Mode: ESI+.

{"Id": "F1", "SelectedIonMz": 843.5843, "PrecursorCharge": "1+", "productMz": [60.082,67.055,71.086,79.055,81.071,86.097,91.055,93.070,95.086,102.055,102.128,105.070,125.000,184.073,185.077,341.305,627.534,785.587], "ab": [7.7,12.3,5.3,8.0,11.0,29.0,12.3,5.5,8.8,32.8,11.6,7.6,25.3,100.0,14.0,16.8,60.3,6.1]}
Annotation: Tentatively the lipid PS 39:4 (C45H80NO10P, [M+NH4]+). This ion alone may not settle the call. It comes off at 468 s. CE 40.
Peak formulas, by exact mass: 341.305 C21H41O3+; 184.073 C5H15NO4P+; 125.000 C2H6O4P+; 105.070 C8H9+; 102.128 C6H16N+; 102.055 C4H8NO2+; 95.086 C7H11+; 93.070 C7H9+; 91.055 C7H7+; 86.097 C5H12N+; 81.071 C6H9+; 79.055 C6H7+; 71.086 C5H11+; 67.055 C5H7+; 60.082 C3H10N+

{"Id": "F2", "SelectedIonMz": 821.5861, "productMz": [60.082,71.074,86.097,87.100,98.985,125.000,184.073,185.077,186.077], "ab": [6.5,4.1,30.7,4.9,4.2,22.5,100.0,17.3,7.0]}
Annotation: By mass alone: 86.097 C5H12N+, 60.082 C3H10N+. It comes off at 466 s. CE 40.

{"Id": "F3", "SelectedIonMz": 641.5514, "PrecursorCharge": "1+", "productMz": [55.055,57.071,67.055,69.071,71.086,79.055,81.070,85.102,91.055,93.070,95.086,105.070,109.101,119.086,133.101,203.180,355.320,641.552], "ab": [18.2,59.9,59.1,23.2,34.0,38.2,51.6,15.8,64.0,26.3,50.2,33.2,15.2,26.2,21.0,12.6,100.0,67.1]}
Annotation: Ion formula probably C42H73O4+. It comes off at 465 s. CE 40.
Peak formulas, by exact mass: 641.552 C42H73O4+ precursor; 203.180 C15H23+; 133.101 C10H13+; 119.086 C9H11+; 109.101 C8H13+; 105.070 C8H9+; 95.086 C7H11+; 93.070 C7H9+; 91.055 C7H7+; 85.102 C6H13+; 81.070 C6H9+; 79.055 C6H7+; 71.086 C5H11+; 69.071 C5H9+; 67.055 C5H7+; 57.071 C4H9+; 55.055 C4H7+

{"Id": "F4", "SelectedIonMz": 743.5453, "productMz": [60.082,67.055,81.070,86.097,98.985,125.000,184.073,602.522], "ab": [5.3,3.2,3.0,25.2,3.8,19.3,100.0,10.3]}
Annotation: Ion formula probably C41H77NO8P+. What was isolated is the M+1 isotope of that ion. The spectrum may be mixed. It comes off at 465 s. CE 40.

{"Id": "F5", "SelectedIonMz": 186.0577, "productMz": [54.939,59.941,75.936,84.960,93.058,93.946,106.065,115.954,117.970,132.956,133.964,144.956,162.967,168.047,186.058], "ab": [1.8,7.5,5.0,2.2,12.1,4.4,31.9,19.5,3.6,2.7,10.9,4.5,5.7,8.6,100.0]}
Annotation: Ion formula probably C8H12NO2S+. This spectrum alone may not be enough to confirm it. It comes off at 467 s. CE 40.

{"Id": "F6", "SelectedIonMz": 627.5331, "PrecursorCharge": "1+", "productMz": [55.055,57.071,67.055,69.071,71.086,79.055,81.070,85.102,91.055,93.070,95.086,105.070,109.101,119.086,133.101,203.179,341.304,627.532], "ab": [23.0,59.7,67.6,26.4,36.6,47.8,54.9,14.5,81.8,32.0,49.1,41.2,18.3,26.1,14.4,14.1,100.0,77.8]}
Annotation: Ion formula probably C41H71O4+. It comes off at 469 s. CE 40.
Peak formulas, by exact mass: 627.532 C41H71O4+ precursor; 203.179 C15H23+; 133.101 C10H13+; 119.086 C9H11+; 109.101 C8H13+; 105.070 C8H9+; 95.086 C7H11+; 93.070 C7H9+; 91.055 C7H7+; 85.102 C6H13+; 81.070 C6H9+; 79.055 C6H7+; 71.086 C5H11+; 69.071 C5H9+; 67.055 C5H7+; 57.071 C4H9+; 55.055 C4H7+

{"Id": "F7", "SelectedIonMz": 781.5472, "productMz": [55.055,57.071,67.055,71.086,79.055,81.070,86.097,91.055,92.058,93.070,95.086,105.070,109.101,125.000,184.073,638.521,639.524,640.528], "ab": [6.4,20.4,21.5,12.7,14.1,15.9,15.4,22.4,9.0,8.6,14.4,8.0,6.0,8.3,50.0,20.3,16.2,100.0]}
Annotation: Ion formula C43H78N2O8P+; adduct and structure open. This ion alone may not settle the call. It comes off at 470 s. CE 40.
Peak formulas, by exact mass: 184.073 C5H15NO4P+; 125.000 C2H6O4P+; 109.101 C8H13+; 105.070 C8H9+; 95.086 C7H11+; 93.070 C7H9+; 91.055 C7H7+; 86.097 C5H12N+; 81.070 C6H9+; 79.055 C6H7+; 71.086 C5H11+; 67.055 C5H7+; 57.071 C4H9+; 55.055 C4H7+

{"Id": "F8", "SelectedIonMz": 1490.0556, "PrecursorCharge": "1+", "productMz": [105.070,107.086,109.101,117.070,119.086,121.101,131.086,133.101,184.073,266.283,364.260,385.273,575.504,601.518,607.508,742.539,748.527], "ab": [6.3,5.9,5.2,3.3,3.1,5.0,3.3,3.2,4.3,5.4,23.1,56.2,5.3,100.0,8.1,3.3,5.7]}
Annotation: By mass alone: 121.101 C9H13+, 109.101 C8H13+, 107.086 C8H11+, 105.070 C8H9+. It comes off at 468 s. CE 40.

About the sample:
Source: Mus musculus
Instrument: Thermo Q Exactive Plus Orbitrap
Study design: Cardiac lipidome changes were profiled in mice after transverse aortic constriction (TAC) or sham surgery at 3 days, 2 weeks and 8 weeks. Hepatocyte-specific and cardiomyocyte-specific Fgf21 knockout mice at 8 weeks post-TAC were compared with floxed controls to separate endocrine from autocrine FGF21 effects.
Method: positive ion mode, reversed phase C18
Treatment: transverse aortic constriction
Time: 3 days post-surgery
Genotype: Fgf21 floxed control (wild type)
Material: heart
Study: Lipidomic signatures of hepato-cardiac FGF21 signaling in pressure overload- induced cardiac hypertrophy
